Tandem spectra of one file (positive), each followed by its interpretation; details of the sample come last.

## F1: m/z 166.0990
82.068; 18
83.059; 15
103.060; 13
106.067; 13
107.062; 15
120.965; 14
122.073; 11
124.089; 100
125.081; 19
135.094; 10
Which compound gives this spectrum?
Ion formula C8H12N3O+; adduct and structure open. A better scan would help confirm this. Eluted at 332 s.

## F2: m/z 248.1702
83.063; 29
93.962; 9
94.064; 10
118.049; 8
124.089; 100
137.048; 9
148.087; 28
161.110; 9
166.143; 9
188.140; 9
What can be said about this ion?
Tentative composition C12H19N6+. What was isolated is the M+1 isotope of that ion. Eluted at 309 s.

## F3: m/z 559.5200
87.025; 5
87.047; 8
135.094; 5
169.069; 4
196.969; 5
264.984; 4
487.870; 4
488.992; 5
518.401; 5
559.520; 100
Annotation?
Ion formula C34H68N2NaO2+; adduct and structure open. This ion alone may not settle the call. Eluted at 328 s.

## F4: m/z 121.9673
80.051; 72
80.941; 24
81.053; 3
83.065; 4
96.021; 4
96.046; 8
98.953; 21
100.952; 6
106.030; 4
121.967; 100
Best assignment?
Reads as inorganic or metal-containing ion. A better scan would help confirm this. Confidence 0.75. Eluted at 313 s.

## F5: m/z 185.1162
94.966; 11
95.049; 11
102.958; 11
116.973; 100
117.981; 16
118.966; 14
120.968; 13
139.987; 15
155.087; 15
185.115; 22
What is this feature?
Reads as inorganic or metal-containing ion. A better scan would help confirm this. Confidence 0.74. Eluted at 331 s.

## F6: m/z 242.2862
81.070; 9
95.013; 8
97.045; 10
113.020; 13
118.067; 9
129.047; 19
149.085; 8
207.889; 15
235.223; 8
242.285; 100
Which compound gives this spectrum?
Tentative composition C16H36N+. A better scan would help confirm this. Eluted at 307 s.

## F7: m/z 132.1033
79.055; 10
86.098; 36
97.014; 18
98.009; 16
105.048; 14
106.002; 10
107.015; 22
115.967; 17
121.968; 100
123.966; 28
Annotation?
Tentative composition C6H14NO2+. A better scan would help confirm this. Much of the strong signal is not assigned to this ion. Eluted at 320 s.

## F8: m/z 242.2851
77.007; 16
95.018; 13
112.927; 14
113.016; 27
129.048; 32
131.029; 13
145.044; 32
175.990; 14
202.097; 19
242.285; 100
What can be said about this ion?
Tentative composition C16H36N+. A better scan would help confirm this. Much of the strong signal is not assigned to this ion. Eluted at 339 s.

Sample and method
Acquired on: maXis
Sample metadata: run type: blank
Data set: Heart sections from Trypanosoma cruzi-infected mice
